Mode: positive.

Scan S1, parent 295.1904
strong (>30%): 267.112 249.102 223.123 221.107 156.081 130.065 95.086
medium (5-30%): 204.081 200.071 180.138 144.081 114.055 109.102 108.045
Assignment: Best ion formula, uncertain: C17H27O4+. Some main peaks are unassigned, so the spectrum may be mixed. Observed at 4.3 min.

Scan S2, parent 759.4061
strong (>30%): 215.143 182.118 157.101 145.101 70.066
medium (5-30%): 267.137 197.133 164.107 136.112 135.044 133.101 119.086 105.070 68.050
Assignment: Tentative formulas, best first: C40H59N2O12+ (96% of fragment height). Fragments with one fitting formula: 164.107 C10H14NO+, 157.101 C12H13+, 145.101 C11H13+, 136.112 C9H14N+, 133.101 C10H13+, 119.086 C9H11+, 105.070 C8H9+, 70.066 C4H8N+, 68.050 C4H6N+. Commonly read as 70.066 (proline immonium), though other structures fit. Observed at 4.4 min.

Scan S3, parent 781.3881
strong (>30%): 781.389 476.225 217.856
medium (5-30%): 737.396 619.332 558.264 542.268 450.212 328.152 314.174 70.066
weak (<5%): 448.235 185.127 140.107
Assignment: Fragments with one fitting formula: 70.066 C4H8N+. Commonly read as 70.066 (proline immonium), though other structures fit. Observed at 4.4 min.

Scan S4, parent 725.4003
strong (>30%): 432.253 [C28H34NO3+] 251.143 [C18H19O+] 234.112 [C13H16NO3+] 223.148 [C17H19+] 209.132 [C16H17+] 182.118 [C10H16NO2+] 157.101 [C12H13+] 145.101 [C11H13+] 143.086 [C11H11+] 131.085 [C10H11+] 122.060 [C7H8NO+] 121.065 [C8H9O+] 70.066 [C4H8N+] 68.050 [C4H6N+]
Assignment: Best ion formula, uncertain: C40H57N2O10+. Estimated probability 0.59. Observed at 4.6 min.

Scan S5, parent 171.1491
strong (>30%): 171.149 [C9H19N2O+ precursor] 89.071 [C3H9N2O+ (loss of C6H10)] 72.045 [C3H6NO+ (loss of C6H13N)]
medium (5-30%): 143.086 100.113 [C6H14N+ (loss of C3H5NO)] 83.086 [C6H11+ (loss of C3H8N2O)] 55.055 [C4H7+ (loss of C5H12N2O)]
weak (<5%): 156.094 148.976 128.062 69.070 59.050
Assignment: Likely formula C9H18N2O ([M+H]+, ion C9H19N2O+). Estimated probability 0.90. Observed at 4.4 min.
Ranked candidates for C9H18N2O [M+H]+: 3-Cyclohexyl-1,1-dimethylurea, CN(C)C(=O)NC1CCCCC1, p=28% | not listed, p=72%

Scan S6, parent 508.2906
strong (>30%): 215.143 [C15H19O+] 157.101 [C12H13+] 70.066
medium (5-30%): 197.133 [C15H17+] 194.081 [C10H12NO3+] 173.133 [C13H17+] 171.117 [C13H15+] 155.086 [C12H11+] 152.071 [C8H10NO2+] 143.086 [C11H11+] 133.101 [C10H13+] 131.086 [C10H11+] 129.070 [C10H9+] 63.883
Assignment: Best ion formula, uncertain: C27H42NO8+. Estimated probability 0.74. Observed at 4.1 min.

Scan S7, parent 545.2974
strong (>30%): 263.139 [C14H19N2O3+] 70.066 [C4H8N+]
medium (5-30%): 72.081 [C4H10N+]
weak (<5%): 303.323 166.086
Assignment: Likely formula C28H40N4O7 ([M+H]+, ion C28H41N4O7+). Estimated probability 0.86. Observed at 4.3 min.

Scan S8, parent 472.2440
strong (>30%): 244.097 [C14H14NO3+] 216.102 [C13H14NO2+] 116.071 [C5H10NO2+] 70.066 [C4H8N+]
medium (5-30%): 329.185 244.068 182.117 [C10H16NO2+] 86.097 [C5H12N+]
weak (<5%): 440.180 299.103 [C16H15N2O4+ (loss of C9H19NO2)] 243.183 198.091 188.107 120.081
Assignment: Best ion formula, uncertain: C25H34N3O6+. Estimated probability 0.51. Observed at 4.4 min.

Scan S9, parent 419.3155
strong (>30%): 149.023 [C8H5O3+] 85.102 [C6H13+] 71.086 [C5H11+] 57.071 [C4H9+]
medium (5-30%): 257.116 219.112 219.086
weak (<5%): 407.873 226.251 203.084 198.091 102.055 74.097
Assignment: Likely formula C26H42O4 ([M+H]+, ion C26H43O4+). Likely class: Benzene and substituted derivatives. Estimated probability 0.96. Observed at 4.2 min.
Ranked candidates for C26H42O4 [M+H]+: Diisononyl phthalate, CC(C)CCCCCCOC(=O)c1ccccc1C(=O)OCCCCCCC(C)C, p=30% | Bis(3,5,5-trimethylhexyl) phthalate, CC(CCOC(=O)c1ccccc1C(=O)OCCC(C)CC(C)(C)C)CC(C)(C)C, p=5% | bis(2,4-dimethylheptyl) benzene-1,2-dicarboxylate, CCCC(C)CC(C)COC(=O)c1ccccc1C(=O)OCC(C)CC(C)CCC, p=3% | not listed, p=62%

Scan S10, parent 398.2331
strong (>30%): 267.137 239.143 [C17H19O+ (loss of C7H13NO3)] 182.118 [C10H16NO2+] 169.102 [C13H13+] 155.085 [C12H11+] 135.044 [C8H7O2+] 120.066 [C4H10NO3+] 119.085 [C9H11+]
medium (5-30%): 284.164 249.127 [C18H17O+ (loss of C6H15NO3)] 197.133 [C15H17+] 145.102 [C11H13+] 143.086 [C11H11+] 70.066 [C4H8N+]
Assignment: Best ion formula, uncertain: C24H32NO4+. Estimated probability 0.80. Observed at 4.1 min.

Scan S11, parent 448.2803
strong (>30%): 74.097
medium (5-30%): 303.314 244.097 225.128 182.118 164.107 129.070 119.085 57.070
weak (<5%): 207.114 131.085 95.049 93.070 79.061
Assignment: Tentative formulas, best first: C24H38N3O5+ (86% of fragment height). The first would be C24H37N3O5 as [M+H]+. Assuming C24H38N3O5+: main product ions: 244.097 C14H14NO3+, 225.128 C16H17O+, 182.118 C10H16NO2+, 164.107 C10H14NO+, 131.085 C10H11+, 129.070 C10H9+, 119.085 C9H11+, 93.070 C7H9+, 74.097 C4H12N+, 57.070 C4H9+. Observed at 4.4 min.

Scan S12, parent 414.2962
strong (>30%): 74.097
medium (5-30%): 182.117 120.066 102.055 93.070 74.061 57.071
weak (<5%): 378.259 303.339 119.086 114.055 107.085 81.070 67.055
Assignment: Tentative formulas, best first: C21H40N3O5+ (72% of fragment height). Fragments with one fitting formula: 120.066 C4H10NO3+, 102.055 C4H8NO2+, 93.070 C7H9+, 74.097 C4H12N+, 74.061 C3H8NO+. Observed at 4.2 min.

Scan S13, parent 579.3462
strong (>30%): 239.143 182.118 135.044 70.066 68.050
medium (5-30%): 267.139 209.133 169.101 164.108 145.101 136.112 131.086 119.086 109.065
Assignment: Fragments with one fitting formula: 169.101 C13H13+, 145.101 C11H13+, 136.112 C9H14N+, 131.086 C10H11+, 119.086 C9H11+, 109.065 C7H9O+, 70.066 C4H8N+, 68.050 C4H6N+. Commonly read as 70.066 (proline immonium), though other structures fit. Observed at 4.1 min.

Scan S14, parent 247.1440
strong (>30%): 120.081 [C8H10N+ (loss of C6H9NO2)] 100.076 [C5H10NO+ (loss of C9H9NO)]
medium (5-30%): 247.144 [C14H19N2O2+ precursor] 204.041 124.087 91.055 [C7H7+ (loss of C7H12N2O2)] 86.097 [C5H12N+ (loss of C9H7NO2)] 59.050 [C3H7O+ (loss of C11H12N2O)]
weak (<5%): 229.134 214.121 172.075 [C11H10NO+ (loss of C3H9NO)] 146.081 134.059 83.073
Assignment: Best ion formula, uncertain: C14H19N2O2+. Estimated probability 0.85. Observed at 4.4 min.

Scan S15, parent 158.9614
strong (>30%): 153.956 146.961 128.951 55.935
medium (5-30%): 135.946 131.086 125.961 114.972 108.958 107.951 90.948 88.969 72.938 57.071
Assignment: Likely inorganic or metal-containing ion. Estimated probability 0.80. Observed at 4.2 min.

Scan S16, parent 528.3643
strong (>30%): 115.087 [C5H11N2O+] 70.066 [C4H8N+]
medium (5-30%): 218.894 130.050 [C5H8NO3+] 102.055 [C4H8NO2+] 84.045 [C4H6NO+]
weak (<5%): 396.273 368.279 [C21H38NO4+ (loss of C6H12N2O3)] 266.248 249.222 226.118 148.060
Assignment: Likely formula C27H49N3O7 ([M+H]+, ion C27H50N3O7+). Likely class: Carboxylic acids and derivatives. Estimated probability 0.87. Observed at 4.4 min.

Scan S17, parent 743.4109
strong (>30%): 251.143 [C18H19O+] 182.118 [C10H16NO2+] 70.066 [C4H8N+]
medium (5-30%): 432.253 [C28H34NO3+] 223.148 [C17H19+] 209.132 [C16H17+] 164.107 [C10H14NO+] 157.101 [C12H13+] 145.101 [C11H13+] 143.086 [C11H11+] 136.112 [C9H14N+] 131.086 [C10H11+] 119.086 [C9H11+] 105.070 [C8H9+]
Assignment: Best ion formula, uncertain: C40H59N2O11+. Estimated probability 0.59. Observed at 4.6 min.

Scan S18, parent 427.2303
strong (>30%): 427.228 [C20H36NaO8+ precursor] 265.177 [C14H26NaO3+ (loss of C6H10O5)]
medium (5-30%): 310.089 303.328 185.042 [C6H10NaO5+] 183.120 182.117 164.107 119.085 [C9H11+] 57.974
Assignment: Best ion formula, uncertain: C20H36NaO8+. This scan alone may not settle the call. Estimated probability 0.85. Observed at 4.4 min.

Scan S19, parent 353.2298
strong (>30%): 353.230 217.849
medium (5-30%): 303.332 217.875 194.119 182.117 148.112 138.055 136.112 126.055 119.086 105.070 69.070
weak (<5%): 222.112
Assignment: Fragments with one fitting formula: 148.112 C10H14N+, 138.055 C7H8NO2+, 136.112 C9H14N+, 126.055 C6H8NO2+, 119.086 C9H11+, 105.070 C8H9+, 69.070 C5H9+. Observed at 4.1 min.

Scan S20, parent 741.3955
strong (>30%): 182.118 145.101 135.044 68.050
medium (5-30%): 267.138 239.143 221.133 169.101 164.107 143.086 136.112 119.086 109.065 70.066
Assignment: Tentative formulas, best first: C40H57N2O11+ (96% of fragment height). Fragments with one fitting formula: 169.101 C13H13+, 145.101 C11H13+, 143.086 C11H11+, 136.112 C9H14N+, 119.086 C9H11+, 109.065 C7H9O+, 70.066 C4H8N+, 68.050 C4H6N+. Commonly read as 70.066 (proline immonium), though other structures fit. Observed at 4.4 min.

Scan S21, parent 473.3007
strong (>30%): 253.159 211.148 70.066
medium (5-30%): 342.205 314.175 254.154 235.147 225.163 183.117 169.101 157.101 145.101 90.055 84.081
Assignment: Tentative formulas, best first: C27H41N2O5+ (82% of fragment height). Assuming C27H41N2O5+: fragment formulas: 314.175 C19H24NO3+, 254.154 C17H20NO+, 253.159 C18H21O+, 211.148 C16H19+, 183.117 C14H15+, 169.101 C13H13+, 157.101 C12H13+, 145.101 C11H13+, 90.055 C3H8NO2+, 84.081 C5H10N+, 70.066 C4H8N+. Observed at 4.6 min.

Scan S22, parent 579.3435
strong (>30%): 239.143 [C17H19O+] 182.118 [C10H16NO2+] 145.101 [C11H13+] 136.113 [C9H14N+] 135.044 [C8H7O2+] 119.086 [C9H11+] 70.066 [C4H8N+] 68.050 [C4H6N+]
medium (5-30%): 267.138 [C18H19O2+] 221.132 169.101 [C13H13+] 164.107 [C10H14NO+] 109.065 [C7H9O+] 105.070 [C8H9+]
Assignment: Best ion formula, uncertain: C34H47N2O6+. Estimated probability 0.81. Observed at 4.5 min.

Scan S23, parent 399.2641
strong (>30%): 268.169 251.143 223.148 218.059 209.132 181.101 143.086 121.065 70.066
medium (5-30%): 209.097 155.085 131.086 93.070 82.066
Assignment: Tentative formulas, best first: C24H35N2O3+ (82% of fragment height). The first would be C24H34N2O3 as [M+H]+. Assuming C24H35N2O3+: peaks explained: 268.169 C18H22NO+, 251.143 C18H19O+, 223.148 C17H19+, 218.059 C15H8NO+, 209.132 C16H17+, 209.097 C15H13O+, 181.101 C14H13+, 155.085 C12H11+, 143.086 C11H11+, 131.086 C10H11+, 121.065 C8H9O+, 93.070 C7H9+, 82.066 C5H8N+, 70.066 C4H8N+. Observed at 4.4 min.

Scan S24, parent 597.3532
strong (>30%): 182.117 [C10H16NO2+] 157.101 [C12H13+] 145.101 [C11H13+] 119.086 [C9H11+] 70.066 [C4H8N+]
medium (5-30%): 215.143 [C15H19O+] 197.132 [C15H17+] 164.107 [C10H14NO+] 136.112 [C9H14N+] 133.102 [C10H13+] 105.070 [C8H9+] 93.070 [C7H9+] 86.060 [C4H8NO+] 68.050 [C4H6N+]
Assignment: Best ion formula, uncertain: C34H49N2O7+. Estimated probability 0.63. Observed at 4.4 min.

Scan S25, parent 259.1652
strong (>30%): 213.160 [C11H21N2O2+ (loss of CH2O2)] 157.097 [C7H13N2O2+ (loss of C5H10O2)] 86.097 [C5H12N+ (loss of C7H11NO4)] 59.050 [C3H7O+]
medium (5-30%): 146.081 [C6H12NO3+ (loss of C6H11NO)] 145.097 [C6H13N2O2+ (loss of C6H10O2)] 69.071 [C5H9+ (loss of C7H14N2O4)]
weak (<5%): 171.113 100.076 [C5H10NO+ (loss of C7H13NO3)] 82.066
Assignment: Tentatively CC(C)CC(=NO)C(=O)NC(CC(C)C)C(=O)O or a related isomer (C12H22N2O4, [M+H]+). Likely class: Carboxylic acids and derivatives. Estimated probability 0.59. Observed at 4.2 min.
Ranked candidates for C12H22N2O4 [M+H]+: CC(C)CC(=NO)C(=O)NC(CC(C)C)C(=O)O, p=59% | CCC(C)C(NC(=O)C(CC(C)C)=NO)C(=O)O (in silico), p=4% | not listed, p=37%

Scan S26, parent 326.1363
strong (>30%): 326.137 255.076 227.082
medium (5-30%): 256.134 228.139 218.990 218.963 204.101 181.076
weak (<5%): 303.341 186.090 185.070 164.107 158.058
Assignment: Composition C17H21NNaO4+; not identified further. Another ion of the same compound would help confirm this. Observed at 4.3 min.

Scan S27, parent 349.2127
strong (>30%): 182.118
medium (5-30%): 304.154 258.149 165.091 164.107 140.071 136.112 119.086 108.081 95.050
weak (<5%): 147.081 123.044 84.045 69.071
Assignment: Tentative formulas, best first: C19H29N2O4+ (97% of fragment height). The first would be C19H28N2O4 as [M+H]+. Assuming C19H29N2O4+: peaks explained: 304.154 C17H22NO4+, 258.149 C16H20NO2+, 182.118 C10H16NO2+, 165.091 C10H13O2+, 164.107 C10H14NO+, 147.081 C10H11O+, 140.071 C7H10NO2+, 136.112 C9H14N+, 119.086 C9H11+, 108.081 C7H10N+, 95.050 C6H7O+, 69.071 C5H9+. Observed at 4.3 min.

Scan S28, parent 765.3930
strong (>30%): 765.392 [C40H58N2NaO11+ precursor] 673.330 [C33H50N2NaO11+ (loss of C7H8)] 542.272 [C28H41NNaO8+] 450.210 [C21H33NNaO8+]
medium (5-30%): 747.383 [C40H56N2NaO10+ (loss of H2O)] 603.341 [C34H48N2NaO6+ (loss of C6H10O5)] 585.328 [C30H49O11+ (loss of C10H9N2Na)] 584.283 [C30H43NNaO9+ (loss of C10H15NO2)] 540.293 [C29H43NNaO7+] 511.279 [C27H40N2NaO6+] 492.219 380.219 [C22H31NNaO3+] 288.157 [C15H23NNaO3+] 218.850
Assignment: Tentatively CC(C=CC=CC=CCNC(=O)C(CC(C)C)OC1OC(CO)C(O)C(O)C1O)=CC=CC=C(C)C(O)CC(=O)NC(C)=CC=CC=CC(C)C(=O)O or a related isomer (C40H58N2O11, [M+Na]+). Likely class: Fatty Acyls. Estimated probability 0.53. Observed at 4.6 min.
Ranked candidates for C40H58N2O11 [M+Na]+: CC(C=CC=CC=CCNC(=O)C(CC(C)C)OC1OC(CO)C(O)C(O)C1O)=CC=CC=C(C)C(O)CC(=O)NC(C)=CC=CC=CC(C)C(=O)O, p=53% | not listed, p=47%

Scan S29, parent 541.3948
strong (>30%): 59.050 [C3H7O+]
medium (5-30%): 219.110 219.084 117.091 [C6H13O2+] 57.034 [C3H5O+]
weak (<5%): 460.958 303.319 70.066
Assignment: [M+H]+ of C27H56O10; best candidate, uncertain: PPG (9), CC(O)COC(C)COC(C)COC(C)COC(C)COC(C)COC(C)COC(C)COC(C)CO. Likely class: Organooxygen compounds. Estimated probability 0.69. Observed at 4.4 min.
Ranked candidates for C27H56O10 [M+H]+: PPG (9), CC(O)COC(C)COC(C)COC(C)COC(C)COC(C)COC(C)COC(C)COC(C)CO, p=69% | not listed, p=31%

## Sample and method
Organisms in the study include: Botrytis cinerea, Bacillus subtilis
Acquired on: Q Exactive HF
Preparation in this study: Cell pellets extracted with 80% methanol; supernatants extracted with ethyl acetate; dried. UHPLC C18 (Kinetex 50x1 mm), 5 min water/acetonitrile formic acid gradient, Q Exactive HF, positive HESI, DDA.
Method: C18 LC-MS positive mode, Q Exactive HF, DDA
Title: Botrytis-Bacillus - Interaction
Accession: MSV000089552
